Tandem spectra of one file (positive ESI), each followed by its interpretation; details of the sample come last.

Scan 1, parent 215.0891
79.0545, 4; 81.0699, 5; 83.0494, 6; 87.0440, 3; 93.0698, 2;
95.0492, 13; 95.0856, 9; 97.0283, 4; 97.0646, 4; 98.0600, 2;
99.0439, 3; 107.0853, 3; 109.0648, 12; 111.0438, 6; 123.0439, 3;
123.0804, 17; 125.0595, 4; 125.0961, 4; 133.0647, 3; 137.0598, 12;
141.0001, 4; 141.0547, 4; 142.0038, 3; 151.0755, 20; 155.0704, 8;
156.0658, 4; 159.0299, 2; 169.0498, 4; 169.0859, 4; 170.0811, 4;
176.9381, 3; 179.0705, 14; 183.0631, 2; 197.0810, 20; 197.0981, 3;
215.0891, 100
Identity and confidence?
Low-mass fragments fit 170.0811 C8H12NO3+, 169.0498 C8H9O4+, 156.0658 C7H10NO3+, 141.0547 C7H9O3+, 98.0600 C5H8NO+, 87.0440 C4H7O2+, 79.0545 C6H7+. No formula scored well. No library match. tR 1.5 min.

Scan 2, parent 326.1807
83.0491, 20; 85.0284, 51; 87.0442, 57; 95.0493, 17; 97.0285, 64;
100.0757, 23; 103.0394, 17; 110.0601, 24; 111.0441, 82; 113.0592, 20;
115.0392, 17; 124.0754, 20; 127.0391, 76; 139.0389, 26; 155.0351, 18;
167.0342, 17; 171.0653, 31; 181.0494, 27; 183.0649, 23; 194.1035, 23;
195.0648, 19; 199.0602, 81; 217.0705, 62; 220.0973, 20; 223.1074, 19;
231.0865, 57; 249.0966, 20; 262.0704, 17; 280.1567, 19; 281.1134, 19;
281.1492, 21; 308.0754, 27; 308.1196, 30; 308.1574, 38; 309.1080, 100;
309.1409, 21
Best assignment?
Low-mass fragments fit 124.0754 C7H10NO+, 115.0392 C5H7O3+, 111.0441 C6H7O2+, 110.0601 C6H8NO+, 103.0394 C4H7O3+, 100.0757 C5H10NO+, 97.0285 C5H5O2+, 95.0493 C6H7O+, 87.0442 C4H7O2+, 85.0284 C4H5O2+, 83.0491 C5H7O+. No formula scored well. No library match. tR 1.5 min.

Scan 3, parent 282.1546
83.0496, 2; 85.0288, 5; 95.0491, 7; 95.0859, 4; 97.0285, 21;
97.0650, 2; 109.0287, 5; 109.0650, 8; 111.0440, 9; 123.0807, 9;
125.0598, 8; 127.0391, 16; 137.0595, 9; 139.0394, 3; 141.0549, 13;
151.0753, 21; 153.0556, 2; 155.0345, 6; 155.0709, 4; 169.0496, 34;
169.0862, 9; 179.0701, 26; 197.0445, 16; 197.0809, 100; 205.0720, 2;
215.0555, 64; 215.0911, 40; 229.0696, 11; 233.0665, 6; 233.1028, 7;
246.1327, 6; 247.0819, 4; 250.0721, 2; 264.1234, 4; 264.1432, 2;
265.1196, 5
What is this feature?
Low-mass fragments fit 85.0288 C4H5O2+. No formula scored well. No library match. tR 1.6 min.

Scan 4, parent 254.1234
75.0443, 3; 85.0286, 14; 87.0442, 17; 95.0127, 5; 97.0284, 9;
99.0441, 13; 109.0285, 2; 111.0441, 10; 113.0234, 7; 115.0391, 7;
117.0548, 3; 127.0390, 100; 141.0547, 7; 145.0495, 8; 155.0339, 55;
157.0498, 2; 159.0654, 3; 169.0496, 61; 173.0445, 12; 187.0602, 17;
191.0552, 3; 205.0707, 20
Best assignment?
Low-mass fragments fit 87.0442 C4H7O2+. No formula scored well. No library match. tR 1.6 min.

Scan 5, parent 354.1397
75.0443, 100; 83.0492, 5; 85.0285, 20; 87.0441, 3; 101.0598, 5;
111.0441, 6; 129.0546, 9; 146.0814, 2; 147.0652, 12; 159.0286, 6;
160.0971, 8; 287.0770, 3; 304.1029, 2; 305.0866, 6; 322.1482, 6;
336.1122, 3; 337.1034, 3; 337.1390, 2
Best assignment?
Low-mass fragments fit 160.0971 C7H14NO3+, 159.0286 C6H7O5+, 147.0652 C6H11O4+, 129.0546 C6H9O3+, 111.0441 C6H7O2+, 101.0598 C5H9O2+, 85.0285 C4H5O2+, 83.0492 C5H7O+, 75.0443 C3H7O2+. No formula scored well. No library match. tR 1.6 min.

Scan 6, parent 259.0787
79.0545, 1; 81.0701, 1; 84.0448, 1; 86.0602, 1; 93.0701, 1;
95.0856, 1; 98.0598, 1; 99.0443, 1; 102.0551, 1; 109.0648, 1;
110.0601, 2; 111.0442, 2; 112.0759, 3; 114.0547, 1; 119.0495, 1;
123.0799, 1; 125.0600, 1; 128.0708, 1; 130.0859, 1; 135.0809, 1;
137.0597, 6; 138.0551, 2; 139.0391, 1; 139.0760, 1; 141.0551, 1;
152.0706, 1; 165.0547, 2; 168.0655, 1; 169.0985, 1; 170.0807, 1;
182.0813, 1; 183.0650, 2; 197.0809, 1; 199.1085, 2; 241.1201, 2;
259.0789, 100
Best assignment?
Low-mass fragments fit 168.0655 C8H10NO3+, 152.0706 C8H10NO2+, 138.0551 C7H8NO2+, 135.0809 C9H11O+, 128.0708 C6H10NO2+, 114.0547 C5H8NO2+, 112.0759 C6H10NO+, 110.0601 C6H8NO+, 109.0648 C7H9O+, 102.0551 C4H8NO2+, 99.0443 C5H7O2+, 98.0598 C5H8NO+, 95.0856 C7H11+, 93.0701 C7H9+, 86.0602 C4H8NO+, 84.0448 C4H6NO+, 81.0701 C6H9+, 79.0545 C6H7+. No formula scored well. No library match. tR 1.6 min.

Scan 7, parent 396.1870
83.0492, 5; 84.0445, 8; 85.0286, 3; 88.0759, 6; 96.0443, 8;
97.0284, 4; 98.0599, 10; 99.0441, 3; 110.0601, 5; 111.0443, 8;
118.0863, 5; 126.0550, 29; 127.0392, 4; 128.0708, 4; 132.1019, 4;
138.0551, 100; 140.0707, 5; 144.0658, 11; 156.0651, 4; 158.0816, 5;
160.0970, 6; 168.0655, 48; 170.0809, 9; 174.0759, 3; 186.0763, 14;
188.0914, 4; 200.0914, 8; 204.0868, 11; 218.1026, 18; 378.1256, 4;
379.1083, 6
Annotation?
Low-mass fragments fit 170.0809 C8H12NO3+, 168.0655 C8H10NO3+, 160.0970 C7H14NO3+, 158.0816 C7H12NO3+, 144.0658 C6H10NO3+, 138.0551 C7H8NO2+, 126.0550 C6H8NO2+, 111.0443 C6H7O2+, 110.0601 C6H8NO+, 98.0599 C5H8NO+, 96.0443 C5H6NO+, 88.0759 C4H10NO+, 84.0445 C4H6NO+. No formula scored well. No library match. tR 1.6 min.

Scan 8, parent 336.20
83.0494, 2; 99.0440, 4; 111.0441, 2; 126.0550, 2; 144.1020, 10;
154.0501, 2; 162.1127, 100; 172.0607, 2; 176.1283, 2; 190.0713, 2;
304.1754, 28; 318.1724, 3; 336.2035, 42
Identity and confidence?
Low-mass fragments fit 162.1127 C7H16NO3+, 144.1020 C7H14NO2+. No formula scored well. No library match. tR 1.6 min.

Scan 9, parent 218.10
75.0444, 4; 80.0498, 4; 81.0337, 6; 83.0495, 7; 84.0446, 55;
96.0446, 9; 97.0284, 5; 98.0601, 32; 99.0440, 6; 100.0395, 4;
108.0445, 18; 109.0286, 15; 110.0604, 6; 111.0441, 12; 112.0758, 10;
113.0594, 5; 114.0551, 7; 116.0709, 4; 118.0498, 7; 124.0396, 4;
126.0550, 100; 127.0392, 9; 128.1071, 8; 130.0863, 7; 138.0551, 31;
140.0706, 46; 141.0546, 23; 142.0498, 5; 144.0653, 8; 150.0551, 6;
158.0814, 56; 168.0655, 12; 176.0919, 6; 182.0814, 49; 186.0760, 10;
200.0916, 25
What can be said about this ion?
Low-mass fragments fit 144.0653 C6H10NO3+, 142.0498 C6H8NO3+, 113.0594 C6H9O2+. No formula scored well. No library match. tR 1.6 min.

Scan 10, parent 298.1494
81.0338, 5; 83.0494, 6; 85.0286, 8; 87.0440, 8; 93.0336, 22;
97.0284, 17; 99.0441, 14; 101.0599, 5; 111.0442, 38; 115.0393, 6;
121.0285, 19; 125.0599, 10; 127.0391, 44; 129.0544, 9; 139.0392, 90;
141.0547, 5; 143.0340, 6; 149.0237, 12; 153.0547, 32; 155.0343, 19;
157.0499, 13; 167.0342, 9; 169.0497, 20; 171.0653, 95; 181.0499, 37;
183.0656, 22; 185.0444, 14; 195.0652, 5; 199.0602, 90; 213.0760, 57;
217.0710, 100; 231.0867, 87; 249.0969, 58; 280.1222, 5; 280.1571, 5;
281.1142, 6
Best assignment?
Low-mass fragments fit 115.0393 C5H7O3+, 97.0284 C5H5O2+, 93.0336 C6H5O+, 87.0440 C4H7O2+, 85.0286 C4H5O2+, 83.0494 C5H7O+, 81.0338 C5H5O+. No formula scored well. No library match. tR 1.6 min.

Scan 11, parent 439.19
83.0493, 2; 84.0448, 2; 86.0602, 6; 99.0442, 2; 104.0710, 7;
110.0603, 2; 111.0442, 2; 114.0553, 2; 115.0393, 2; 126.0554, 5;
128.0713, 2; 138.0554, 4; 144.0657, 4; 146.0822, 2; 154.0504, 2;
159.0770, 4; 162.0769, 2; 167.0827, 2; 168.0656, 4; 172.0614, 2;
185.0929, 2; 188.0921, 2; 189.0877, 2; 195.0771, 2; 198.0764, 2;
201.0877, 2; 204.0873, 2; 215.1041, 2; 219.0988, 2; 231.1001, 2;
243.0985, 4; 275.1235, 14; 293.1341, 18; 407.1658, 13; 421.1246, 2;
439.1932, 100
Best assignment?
Low-mass fragments fit 172.0614 C8H6N5+, 168.0656 C8H10NO3+, 154.0504 C7H8NO3+, 144.0657 C6H10NO3+, 138.0554 C7H8NO2+, 126.0554 C6H8NO2+, 115.0393 C5H7O3+, 114.0553 C5H8NO2+, 111.0442 C6H7O2+, 110.0603 C6H8NO+, 104.0710 C4H10NO2+, 99.0442 C5H7O2+, 86.0602 C4H8NO+, 84.0448 C4H6NO+, 83.0493 C5H7O+. No formula scored well. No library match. tR 1.7 min.

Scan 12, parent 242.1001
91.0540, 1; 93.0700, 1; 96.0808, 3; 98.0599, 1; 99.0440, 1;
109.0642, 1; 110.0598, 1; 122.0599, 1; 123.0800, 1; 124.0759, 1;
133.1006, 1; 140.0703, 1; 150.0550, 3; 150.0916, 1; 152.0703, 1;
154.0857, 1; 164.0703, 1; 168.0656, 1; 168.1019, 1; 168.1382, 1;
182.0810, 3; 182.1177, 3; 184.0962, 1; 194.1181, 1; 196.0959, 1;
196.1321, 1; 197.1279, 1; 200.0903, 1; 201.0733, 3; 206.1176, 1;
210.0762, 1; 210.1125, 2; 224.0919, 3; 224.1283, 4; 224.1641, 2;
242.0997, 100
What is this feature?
Low-mass fragments fit 168.0656 C8H10NO3+, 152.0703 C8H10NO2+, 140.0703 C7H10NO2+, 123.0800 C8H11O+, 110.0598 C6H8NO+, 99.0440 C5H7O2+, 98.0599 C5H8NO+, 96.0808 C6H10N+, 91.0540 C7H7+. Often a marker: 91.0540 (benzyl or tropylium); isomers are possible. No formula scored well. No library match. tR 1.7 min.

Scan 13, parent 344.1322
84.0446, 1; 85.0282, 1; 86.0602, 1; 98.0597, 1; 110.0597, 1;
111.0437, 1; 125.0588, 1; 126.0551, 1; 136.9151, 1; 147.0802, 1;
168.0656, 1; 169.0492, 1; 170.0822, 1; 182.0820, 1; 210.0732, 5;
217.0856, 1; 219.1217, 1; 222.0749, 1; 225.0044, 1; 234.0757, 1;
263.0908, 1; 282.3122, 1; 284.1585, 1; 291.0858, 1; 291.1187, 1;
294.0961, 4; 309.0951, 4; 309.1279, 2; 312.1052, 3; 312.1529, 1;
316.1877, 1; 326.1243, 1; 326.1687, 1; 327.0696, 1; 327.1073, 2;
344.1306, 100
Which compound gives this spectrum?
Low-mass fragments fit 168.0656 C8H10NO3+, 126.0551 C6H8NO2+, 111.0437 C6H7O2+, 110.0597 C6H8NO+, 98.0597 C5H8NO+, 86.0602 C4H8NO+, 85.0282 C4H5O2+, 84.0446 C4H6NO+. No formula scored well. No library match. tR 1.7 min.

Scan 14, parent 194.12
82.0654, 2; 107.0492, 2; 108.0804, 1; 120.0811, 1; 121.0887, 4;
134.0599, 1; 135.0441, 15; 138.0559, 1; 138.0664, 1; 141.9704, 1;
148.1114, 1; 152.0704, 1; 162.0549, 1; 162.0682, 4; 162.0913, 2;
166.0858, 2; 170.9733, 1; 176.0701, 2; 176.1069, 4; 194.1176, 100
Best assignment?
No formula scored well. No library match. tR 1.7 min.

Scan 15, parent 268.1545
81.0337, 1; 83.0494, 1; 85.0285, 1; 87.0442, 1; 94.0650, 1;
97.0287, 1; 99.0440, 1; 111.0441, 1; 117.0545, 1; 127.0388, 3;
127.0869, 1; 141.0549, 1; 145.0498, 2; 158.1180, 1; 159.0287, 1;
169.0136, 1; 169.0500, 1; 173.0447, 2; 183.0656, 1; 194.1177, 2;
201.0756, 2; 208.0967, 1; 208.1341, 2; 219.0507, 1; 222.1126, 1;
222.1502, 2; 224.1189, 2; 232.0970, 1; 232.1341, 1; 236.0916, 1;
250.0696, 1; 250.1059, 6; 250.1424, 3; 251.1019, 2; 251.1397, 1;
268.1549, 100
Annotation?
Low-mass fragments fit 169.0500 C8H9O4+, 158.1180 C8H16NO2+, 145.0498 C6H9O4+, 141.0549 C7H9O3+, 127.0388 C6H7O3+, 117.0545 C5H9O3+, 111.0441 C6H7O2+, 99.0440 C5H7O2+, 97.0287 C5H5O2+, 94.0650 C6H8N+, 87.0442 C4H7O2+, 85.0285 C4H5O2+, 83.0494 C5H7O+, 81.0337 C5H5O+. No formula scored well. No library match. tR 1.8 min.

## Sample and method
Source given for the study: environmental samples
Acquired on: Q Exactive
Material: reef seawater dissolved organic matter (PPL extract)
Extract: solid-phase extraction (PPL)
Setting: coral reef, Moorea
Title: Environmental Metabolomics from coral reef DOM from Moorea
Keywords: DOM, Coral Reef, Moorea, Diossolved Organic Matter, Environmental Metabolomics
